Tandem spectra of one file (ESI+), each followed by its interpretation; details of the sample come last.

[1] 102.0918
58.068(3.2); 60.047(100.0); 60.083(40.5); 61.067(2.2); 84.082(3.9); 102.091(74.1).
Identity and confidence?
Tentative composition C5H12NO+. Retention time: 5.4 min.

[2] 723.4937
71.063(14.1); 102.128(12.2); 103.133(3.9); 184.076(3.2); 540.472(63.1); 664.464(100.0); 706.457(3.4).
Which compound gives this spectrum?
Tentative composition C39H73NaO8P+. Another ion of the same compound would help confirm this. Retention time: 5.4 min.

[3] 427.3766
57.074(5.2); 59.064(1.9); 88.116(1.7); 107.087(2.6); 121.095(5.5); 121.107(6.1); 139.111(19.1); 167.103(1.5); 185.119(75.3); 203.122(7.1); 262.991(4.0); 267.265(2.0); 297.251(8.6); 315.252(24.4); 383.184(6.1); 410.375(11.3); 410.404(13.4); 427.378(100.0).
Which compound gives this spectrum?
Composition C26H51O4+; not identified further. A better scan would help confirm this. Retention time: 5.5 min.

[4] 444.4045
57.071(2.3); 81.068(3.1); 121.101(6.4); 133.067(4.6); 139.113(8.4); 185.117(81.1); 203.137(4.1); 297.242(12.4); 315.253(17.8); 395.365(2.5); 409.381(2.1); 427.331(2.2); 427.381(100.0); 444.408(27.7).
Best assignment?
Composition C26H54NO4+; not identified further. Another ion of the same compound would help confirm this. Retention time: 5.5 min.

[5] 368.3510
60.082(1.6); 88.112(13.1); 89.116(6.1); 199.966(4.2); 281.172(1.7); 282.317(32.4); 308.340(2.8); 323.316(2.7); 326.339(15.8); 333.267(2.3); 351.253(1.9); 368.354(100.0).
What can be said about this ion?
Composition C23H46NO2+; not identified further. A better scan would help confirm this. Retention time: 5.5 min.

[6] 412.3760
59.061(1.7); 59.070(2.1); 71.088(1.2); 88.125(2.1); 100.112(0.7); 112.109(0.8); 156.139(17.6) "C9H18NO+"; 163.147(1.2); 174.144(2.9); 174.156(0.6); 297.278(7.1) "C19H37O2+"; 324.318(1.3); 324.329(2.6); 338.342(6.6) "C22H44NO+ (C3H6O2 lost)"; 338.362(0.9); 395.398(19.8); 412.379(100.0) "precursor".
Which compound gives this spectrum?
Likely formula C25H49NO3 ([M+H]+, ion C25H50NO3+). A better scan would help confirm this. Estimated probability 0.75. Retention time: 5.6 min.

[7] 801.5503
203.143(6.9) "C14H19O+"; 219.174(100.0) "C15H23O+"; 672.397(2.2); 728.465(7.8) "C44H62N3O6+ (C4H11N lost)"; 784.527(38.2) "C48H70N3O6+ (NH3 lost)"; 801.553(66.0) "precursor".
What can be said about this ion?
Tentatively Irganox 3114, CC(C)(C)c1cc(Cn2c(=O)n(Cc3cc(C(C)(C)C)c(O)c(C(C)(C)C)c3)c(=O)n(Cc3cc(C(C)(C)C)c(O)c(C(C)(C)C)c3)c2=O)cc(C(C)(C)C)c1O (C48H69N3O6, [M+NH4]+). Likely class: Benzene and substituted derivatives. Estimated probability 0.66. Retention time: 5.6 min.
Chance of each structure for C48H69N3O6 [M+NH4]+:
Irganox 3114, CC(C)(C)c1cc(Cn2c(=O)n(Cc3cc(C(C)(C)C)c(O)c(C(C)(C)C)c3)c(=O)n(Cc3cc(C(C)(C)C)c(O)c(C(C)(C)C)c3)c2=O)cc(C(C)(C)C)c1O 0.66
none of these 0.34

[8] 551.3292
327.076(20.2) "C18H16O4P+"; 383.140(31.2) "C22H24O4P+"; 439.202(81.7) "C26H32O4P+"; 495.265(51.4) "C30H40O4P+ (C4H8 lost)"; 551.327(100.0) "precursor".
Identity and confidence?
Tentatively bis(2,4-ditert-butylphenyl) phenyl phosphate, CC(C)(C)c1ccc(OP(=O)(Oc2ccccc2)Oc2ccc(C(C)(C)C)cc2C(C)(C)C)c(C(C)(C)C)c1 (C34H47O4P, [M+H]+). Likely class: Organic phosphoric acids and derivatives. Estimated probability 0.55. Retention time: 5.6 min.
Chance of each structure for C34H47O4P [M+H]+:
bis(2,4-ditert-butylphenyl) phenyl phosphate, CC(C)(C)c1ccc(OP(=O)(Oc2ccccc2)Oc2ccc(C(C)(C)C)cc2C(C)(C)C)c(C(C)(C)C)c1 0.55
none of these 0.45

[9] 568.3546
327.076(8.4) "C18H16O4P+"; 383.138(17.4) "C22H24O4P+"; 439.202(53.8) "C26H32O4P+"; 495.266(43.4) "C30H40O4P+ (C4H11N lost)"; 551.328(100.0) "C34H48O4P+ (NH3 lost)"; 568.353(16.7) "precursor".
Annotation?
Likely formula C34H47O4P ([M+NH4]+, ion C34H51NO4P+). Estimated probability 0.90. Retention time: 5.6 min.
Chance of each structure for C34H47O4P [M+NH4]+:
bis(2,4-ditert-butylphenyl) phenyl phosphate, CC(C)(C)c1ccc(OP(=O)(Oc2ccccc2)Oc2ccc(C(C)(C)C)cc2C(C)(C)C)c(C(C)(C)C)c1 0.22
CC(C)(C)c1ccc(OP(=O)(Oc2ccc(C(C)(C)C)cc2)Oc2ccc(C(C)(C)C)cc2C(C)(C)C)cc1 (in silico) 0.12
none of these 0.66

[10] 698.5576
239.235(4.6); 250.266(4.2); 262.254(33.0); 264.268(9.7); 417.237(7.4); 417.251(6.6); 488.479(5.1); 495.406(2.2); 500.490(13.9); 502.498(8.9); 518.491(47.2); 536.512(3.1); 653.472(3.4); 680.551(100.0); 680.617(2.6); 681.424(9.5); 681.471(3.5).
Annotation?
Composition C40H76NO8+; not identified further. Retention time: 5.6 min.

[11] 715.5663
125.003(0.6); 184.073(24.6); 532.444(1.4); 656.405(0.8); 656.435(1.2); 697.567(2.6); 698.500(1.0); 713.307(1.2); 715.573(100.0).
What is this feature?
Formula candidates: C48H75O4+, score 0.11. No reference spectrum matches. Retention time: 5.6 min.

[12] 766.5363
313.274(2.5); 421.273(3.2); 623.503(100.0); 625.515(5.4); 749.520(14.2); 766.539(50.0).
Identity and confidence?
Tentative composition C43H77NO8P+. Estimated probability 0.65. Retention time: 5.7 min.

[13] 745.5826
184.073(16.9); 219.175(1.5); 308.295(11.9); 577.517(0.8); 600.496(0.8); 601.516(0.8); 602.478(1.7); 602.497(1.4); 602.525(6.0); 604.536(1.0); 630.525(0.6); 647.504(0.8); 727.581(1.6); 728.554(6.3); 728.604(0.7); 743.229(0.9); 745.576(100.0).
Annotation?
Mass differences fit NH3 to 728.554. Formula candidates: C41H82N2O7P+, score 0.14. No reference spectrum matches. Retention time: 5.8 min.

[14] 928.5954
651.534(100.0); 911.567(16.1) "C49H84O13P+ (NH3 lost)"; 928.592(22.2) "precursor".
Which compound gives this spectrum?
Tentatively the lipid PI 40:6 (C49H83O13P, [M+NH4]+). Estimated probability 0.58. Retention time: 5.8 min.

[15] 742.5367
184.074(2.8); 313.273(8.4) "C19H37O3+"; 599.500(100.0) "C39H67O4+"; 601.515(5.6) "C39H69O4+"; 627.534(4.7); 683.470(2.1); 725.513(16.7) "C41H74O8P+ (NH3 lost)"; 742.538(72.7) "precursor".
What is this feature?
Tentatively CCCCCC=CCC=CCC=CCC=CCCCC(=O)OC(COC(=O)CCCCCCCCCCCCCCC)COP(=O)(O)OCC or a related isomer (C41H73O8P, [M+NH4]+). Likely class: Glycerophospholipids. Estimated probability 0.52. Retention time: 5.9 min.
Chance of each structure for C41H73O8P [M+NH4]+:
CCCCCC=CCC=CCC=CCC=CCCCC(=O)OC(COC(=O)CCCCCCCCCCCCCCC)COP(=O)(O)OCC 0.52
CCCCCC=CCC=CCC=CCC=CCCCC(=O)OCC(COP(=O)(O)OCC)OC(=O)CCCCCCCCCCCCCCC (in silico) 0.03
none of these 0.45

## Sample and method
Run type: pooled QC
Project: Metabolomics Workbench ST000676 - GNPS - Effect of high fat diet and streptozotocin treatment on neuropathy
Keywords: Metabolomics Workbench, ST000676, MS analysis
